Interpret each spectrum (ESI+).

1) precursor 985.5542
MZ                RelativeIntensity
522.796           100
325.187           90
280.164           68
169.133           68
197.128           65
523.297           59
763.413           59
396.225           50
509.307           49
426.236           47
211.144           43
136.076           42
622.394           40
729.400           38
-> Small ions: 136.076 C8H10NO+. Formula: undetermined. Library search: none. Observed at 4.5 min.

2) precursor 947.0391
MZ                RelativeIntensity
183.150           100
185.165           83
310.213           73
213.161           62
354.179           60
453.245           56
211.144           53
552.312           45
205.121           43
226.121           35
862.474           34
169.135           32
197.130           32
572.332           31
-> Small ions: 169.135 C9H17N2O+. Formula: undetermined. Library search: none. Observed at 4.6 min.

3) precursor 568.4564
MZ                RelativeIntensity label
368.352           100               C23H46NO2+
568.457           33                C33H62NO6+ precursor
369.356           31
311.298           15
123.118           14                C9H15+
102.091           6                 C5H12NO+
394.367           5                 C25H48NO2+
312.302           5
124.122           4
-> Ion C33H62NO6+, likely [M+H]+ of C33H61NO6; structure open. Estimated probability 0.85. Observed at 8.0 min.
Chance of each structure for C33H61NO6 [M+H]+: CCCCCCCCCCCCCCCCCC(=O)OCCN1C(C)(C)CC(OC(=O)CCC(=O)O)CC1(C)C (in silico) 0.21 | something else 0.79

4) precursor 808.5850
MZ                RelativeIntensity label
808.582           100               C44H84NNaO8P+ precursor
184.075           90
146.982           82                C2H5NaO4P+
749.509           63                C41H75NaO8P+ (loss of C3H9N)
625.518           60
750.510           31
626.523           30
603.536           24
750.580           17
604.542           15
751.521           14
626.586           14
627.589           9
207.997           8
-> Tentative composition C44H84NNaO8P+. This ion alone may not settle the call. Estimated probability 0.81. Observed at 8.4 min.

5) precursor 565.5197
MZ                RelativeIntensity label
265.253           100               C18H33O+
247.241           57
149.133           26                C11H17+
135.117           26                C10H15+
266.256           21
153.129           19
121.102           17                C9H13+
95.085            15
139.111           15                C9H15O+
248.246           14
529.499           13                C36H65O2+ (loss of 2 H2O)
177.165           12
181.158           12                C12H21O+
123.117           11                C9H15+
-> Tentative composition C36H69O4+. The call may need more than this one scan. Estimated probability 0.67. Observed at 8.6 min.

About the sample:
Source: Homo sapiens
Mass spectrometer: maXis
Study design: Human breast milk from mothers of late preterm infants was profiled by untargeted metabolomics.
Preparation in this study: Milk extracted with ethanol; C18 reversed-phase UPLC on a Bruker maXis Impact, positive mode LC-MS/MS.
Material: breast milk
Extract: ethanol
Method: C18 RP-UPLC, positive mode, Bruker maXis Impact
Clinical group: healthy
MassIVE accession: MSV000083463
